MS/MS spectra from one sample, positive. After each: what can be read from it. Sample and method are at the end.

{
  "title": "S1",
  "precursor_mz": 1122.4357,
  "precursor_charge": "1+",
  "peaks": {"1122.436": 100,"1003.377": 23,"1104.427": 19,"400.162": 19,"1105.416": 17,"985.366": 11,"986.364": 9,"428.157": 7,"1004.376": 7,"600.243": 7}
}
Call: Losses from the precursor: H2O to 1104.427. Observed at 41 s.

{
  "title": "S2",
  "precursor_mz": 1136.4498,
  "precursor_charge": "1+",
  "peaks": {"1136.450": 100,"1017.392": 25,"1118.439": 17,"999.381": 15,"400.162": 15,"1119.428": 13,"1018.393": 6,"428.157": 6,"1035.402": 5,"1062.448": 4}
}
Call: Losses from the precursor: H2O to 1118.439, C2H2O3 to 1062.448. Observed at 70 s.

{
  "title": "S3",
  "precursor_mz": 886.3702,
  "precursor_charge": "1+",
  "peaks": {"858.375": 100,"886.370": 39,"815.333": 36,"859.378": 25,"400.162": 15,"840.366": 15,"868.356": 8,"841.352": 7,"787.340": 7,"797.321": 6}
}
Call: Losses from the precursor: CO to 858.375, CH2O2 to 840.366. Observed at 72 s.

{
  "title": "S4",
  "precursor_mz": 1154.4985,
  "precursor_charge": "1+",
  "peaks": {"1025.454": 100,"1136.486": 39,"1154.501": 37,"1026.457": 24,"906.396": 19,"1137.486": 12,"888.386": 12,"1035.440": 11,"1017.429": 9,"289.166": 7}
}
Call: Losses from the precursor: H2O to 1136.486, C5H7NO3 to 1025.454. Observed at 88 s.

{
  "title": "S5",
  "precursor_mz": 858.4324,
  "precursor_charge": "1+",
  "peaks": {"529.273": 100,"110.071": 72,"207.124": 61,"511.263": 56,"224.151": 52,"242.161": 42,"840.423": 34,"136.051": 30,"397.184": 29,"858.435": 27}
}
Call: Losses from the precursor: H2O to 840.423. Fragments with one fitting formula: 110.071 C5H8N3+. Commonly read as 110.071 (histidine immonium), though other structures fit. Observed at 93 s.

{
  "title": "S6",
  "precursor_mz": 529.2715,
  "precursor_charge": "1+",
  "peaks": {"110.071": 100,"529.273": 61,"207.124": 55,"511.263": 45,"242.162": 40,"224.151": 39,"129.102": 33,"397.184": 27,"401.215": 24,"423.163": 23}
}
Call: Losses from the precursor: H2O to 511.263. Fragments with one fitting formula: 110.071 C5H8N3+. Commonly read as 110.071 (histidine immonium), though other structures fit. Observed at 94 s.

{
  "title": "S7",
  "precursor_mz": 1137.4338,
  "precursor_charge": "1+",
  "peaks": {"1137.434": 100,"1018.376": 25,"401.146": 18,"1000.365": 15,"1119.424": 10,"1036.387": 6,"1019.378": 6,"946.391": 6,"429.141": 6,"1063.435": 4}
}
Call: Losses from the precursor: H2O to 1119.424, C2H2O3 to 1063.435. Observed at 96 s.

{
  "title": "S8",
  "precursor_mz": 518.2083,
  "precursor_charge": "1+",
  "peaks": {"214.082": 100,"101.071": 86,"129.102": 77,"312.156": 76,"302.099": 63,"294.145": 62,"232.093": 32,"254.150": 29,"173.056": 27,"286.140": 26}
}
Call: Fragments with one fitting formula: 173.056 C6H9N2O4+, 101.071 C4H9N2O+. Observed at 96 s.

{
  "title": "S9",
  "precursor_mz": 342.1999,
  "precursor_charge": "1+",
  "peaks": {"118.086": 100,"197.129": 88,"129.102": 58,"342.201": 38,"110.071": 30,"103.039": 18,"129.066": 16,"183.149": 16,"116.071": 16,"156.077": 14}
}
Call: Fragments with one fitting formula: 129.066 C5H9N2O2+, 118.086 C5H12NO2+, 116.071 C5H10NO2+, 110.071 C5H8N3+, 103.039 C4H7O3+. Commonly read as 110.071 (histidine immonium), though other structures fit. Observed at 104 s.

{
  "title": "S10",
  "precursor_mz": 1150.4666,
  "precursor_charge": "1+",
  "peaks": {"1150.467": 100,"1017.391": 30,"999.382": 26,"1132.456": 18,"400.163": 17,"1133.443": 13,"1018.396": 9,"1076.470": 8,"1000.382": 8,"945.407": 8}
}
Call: Losses from the precursor: NH3 to 1133.443, H2O to 1132.456, C2H2O3 to 1076.470. Observed at 107 s.

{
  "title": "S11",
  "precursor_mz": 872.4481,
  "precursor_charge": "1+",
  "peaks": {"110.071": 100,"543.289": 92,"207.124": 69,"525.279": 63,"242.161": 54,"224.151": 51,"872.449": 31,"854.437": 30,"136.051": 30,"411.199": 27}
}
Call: Losses from the precursor: H2O to 854.437. Fragments with one fitting formula: 110.071 C5H8N3+. Commonly read as 110.071 (histidine immonium), though other structures fit. Observed at 120 s.

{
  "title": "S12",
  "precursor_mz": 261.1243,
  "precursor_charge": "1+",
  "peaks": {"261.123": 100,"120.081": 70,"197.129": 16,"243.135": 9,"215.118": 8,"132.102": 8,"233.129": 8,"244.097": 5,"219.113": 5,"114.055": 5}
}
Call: [M+H]+ of C14H16N2O3; a weak lead is cyclo(Phe-4-Hyp), O=C1C(Cc2ccccc2)N=C(O)C2CC(O)CN12 or something close to it. Observed at 136 s.
Peak formulas, by exact mass: 114.055 C5H8NO2+; 215.118 C13H15N2O+ (loss of CH2O2); 219.113 C12H15N2O2+ (loss of C2H2O); 233.129 C13H17N2O2+ (loss of CO); 244.097 C14H14NO3+ (loss of NH3); 261.123 precursor
Ranked candidates for C14H16N2O3 [M+H]+: 37% cyclo(Phe-4-Hyp), O=C1C(Cc2ccccc2)N=C(O)C2CC(O)CN12; 16% cyclo(-L-Phe-D-6-Hyp), O=C1C(Cc2ccccc2)N=C(O)C2(O)CCCN12; 47% other

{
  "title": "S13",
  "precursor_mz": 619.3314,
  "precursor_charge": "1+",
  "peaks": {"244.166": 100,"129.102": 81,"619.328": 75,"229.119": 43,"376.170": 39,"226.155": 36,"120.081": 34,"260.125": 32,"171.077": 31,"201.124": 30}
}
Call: Fragments with one fitting formula: 171.077 C7H11N2O3+. Observed at 139 s.

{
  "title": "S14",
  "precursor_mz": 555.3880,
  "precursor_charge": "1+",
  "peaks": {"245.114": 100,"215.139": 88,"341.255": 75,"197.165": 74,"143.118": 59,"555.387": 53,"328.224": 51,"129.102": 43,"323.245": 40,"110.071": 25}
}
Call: Ion C27H51N6O6+, likely [M+H]+ of C27H50N6O6; structure open. Observed at 140 s.
Peak formulas, by exact mass: 110.071 C5H8N3+; 143.118 C7H15N2O+; 197.165 C11H21N2O+; 215.139 C10H19N2O3+; 245.114 C10H17N2O5+; 323.245 C17H31N4O2+; 328.224 C16H30N3O4+; 341.255 C17H33N4O3+; 555.387 precursor

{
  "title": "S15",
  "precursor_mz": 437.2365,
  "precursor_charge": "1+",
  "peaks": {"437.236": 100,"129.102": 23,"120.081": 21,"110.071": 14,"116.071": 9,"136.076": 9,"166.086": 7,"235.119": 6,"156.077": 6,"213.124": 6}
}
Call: Ion C19H34N4NaO6+, likely [M+Na]+ of C19H34N4O6; structure open. This ion alone may not settle the call. Observed at 146 s.
Peak formulas, by exact mass: 110.071 C5H8N3+; 116.071 C5H10NO2+; 136.076 C8H10NO+; 156.077 C6H10N3O2+; 166.086 C9H12NO2+; 213.124 C10H17N2O3+; 235.119 C11H15N4O2+; 437.236 precursor

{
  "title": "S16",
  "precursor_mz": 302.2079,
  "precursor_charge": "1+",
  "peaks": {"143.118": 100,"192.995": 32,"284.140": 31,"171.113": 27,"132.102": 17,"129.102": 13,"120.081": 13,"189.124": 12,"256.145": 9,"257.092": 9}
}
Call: Ion C14H28N3O4+, likely [M+H]+ of C14H27N3O4; structure open. This scan alone may not settle the call. Observed at 151 s.
Peak formulas, by exact mass: 132.102 C6H14NO2+; 143.118 C7H15N2O+; 171.113 C8H15N2O2+; 189.124 C8H17N2O3+
Ranked candidates for C14H27N3O4 [M+H]+: 10% Val-Ala-Ile, CCC(C)C(NC(=O)C(C)NC(=O)C(N)C(C)C)C(=O)O; 7% Val-Ala-Leu, CC(C)CC(NC(=O)C(C)NC(=O)C(N)C(C)C)C(=O)O; 83% other

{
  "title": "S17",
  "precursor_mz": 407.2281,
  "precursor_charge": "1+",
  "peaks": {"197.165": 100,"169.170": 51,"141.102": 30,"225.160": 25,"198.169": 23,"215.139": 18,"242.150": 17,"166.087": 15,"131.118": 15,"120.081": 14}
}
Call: Best ion formula, uncertain: C20H31N4O5+. This scan alone may not settle the call. Observed at 164 s.
Peak formulas, by exact mass: 131.118 C6H15N2O+; 141.102 C7H13N2O+; 166.087 C9H12NO2+; 169.170 C10H21N2+; 197.165 C11H21N2O+; 215.139 C10H19N2O3+; 225.160 C12H21N2O2+; 242.150 C11H20N3O3+

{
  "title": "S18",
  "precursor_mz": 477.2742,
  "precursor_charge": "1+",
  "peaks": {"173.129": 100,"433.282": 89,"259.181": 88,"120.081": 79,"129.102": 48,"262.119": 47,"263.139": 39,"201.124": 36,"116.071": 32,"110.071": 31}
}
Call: Fragments with one fitting formula: 173.129 C8H17N2O2+, 116.071 C5H10NO2+, 110.071 C5H8N3+. Commonly read as 110.071 (histidine immonium), though other structures fit. Observed at 167 s.

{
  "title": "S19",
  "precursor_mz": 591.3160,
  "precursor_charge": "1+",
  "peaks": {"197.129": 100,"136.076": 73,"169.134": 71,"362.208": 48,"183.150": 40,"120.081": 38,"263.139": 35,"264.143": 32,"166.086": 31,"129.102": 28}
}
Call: Fragments with one fitting formula: 169.134 C9H17N2O+, 136.076 C8H10NO+. Commonly read as 136.076 (tyrosine immonium), though other structures fit. Observed at 170 s.

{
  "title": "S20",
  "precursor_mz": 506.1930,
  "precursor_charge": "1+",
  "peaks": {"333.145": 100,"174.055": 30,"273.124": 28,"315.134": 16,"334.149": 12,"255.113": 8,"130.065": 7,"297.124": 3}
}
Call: Fragments with one fitting formula: 130.065 C9H8N+. Ranked ion formulas (unconfirmed): C22H33N3NaO7S+ 0.09. Observed at 276 s.

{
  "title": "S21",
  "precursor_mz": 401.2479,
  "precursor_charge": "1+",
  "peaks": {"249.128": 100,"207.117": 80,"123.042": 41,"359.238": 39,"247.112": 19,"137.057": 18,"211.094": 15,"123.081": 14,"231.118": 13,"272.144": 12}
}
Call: Losses from the precursor: C2H2O to 359.238. Fragments with one fitting formula: 123.081 C8H11O+. Observed at 316 s.

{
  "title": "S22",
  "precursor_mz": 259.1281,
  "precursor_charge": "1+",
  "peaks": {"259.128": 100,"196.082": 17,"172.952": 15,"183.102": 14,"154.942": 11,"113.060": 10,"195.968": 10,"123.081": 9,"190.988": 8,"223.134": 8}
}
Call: Fragments with one fitting formula: 123.081 C8H11O+, 113.060 C6H9O2+. Observed at 364 s.

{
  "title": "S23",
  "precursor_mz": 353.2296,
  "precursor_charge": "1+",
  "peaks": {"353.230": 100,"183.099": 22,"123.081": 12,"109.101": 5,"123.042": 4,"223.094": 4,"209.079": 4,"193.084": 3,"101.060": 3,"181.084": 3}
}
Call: Ion C18H34NaO5+, likely [M+Na]+ of C18H34O5; structure open. Observed at 452 s.
Peak formulas, by exact mass: 101.060 C5H9O2+; 109.101 C8H13+; 123.042 C5H8NaO2+; 123.081 C8H11O+; 181.084 C8H14NaO3+; 183.099 C8H16NaO3+; 193.084 C9H14NaO3+; 209.079 C9H14NaO4+; 223.094 C10H16NaO4+; 353.230 precursor

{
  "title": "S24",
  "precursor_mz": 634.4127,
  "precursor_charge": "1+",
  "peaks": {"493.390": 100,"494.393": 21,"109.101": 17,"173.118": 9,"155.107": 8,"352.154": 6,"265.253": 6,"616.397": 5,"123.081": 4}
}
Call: Fragments with one fitting formula: 173.118 C9H17O3+, 155.107 C9H15O2+, 109.101 C8H13+. Ranked ion formulas (unconfirmed): C39H56NO6+ 0.12. Observed at 480 s.

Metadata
Organism or sample type: Pseudomonas sp. GM102
MS platform: Q Exactive
Sample: medium: R2A; extract: methanol-water (1:1); material: culture supernatant; strain: Pseudomonas sp. GM102; method: C18 reverse phase, positive mode, Q Exactive
Data set: Populus trees 153 microbial isolates
Tags: Populus tree, Plant-microbiome
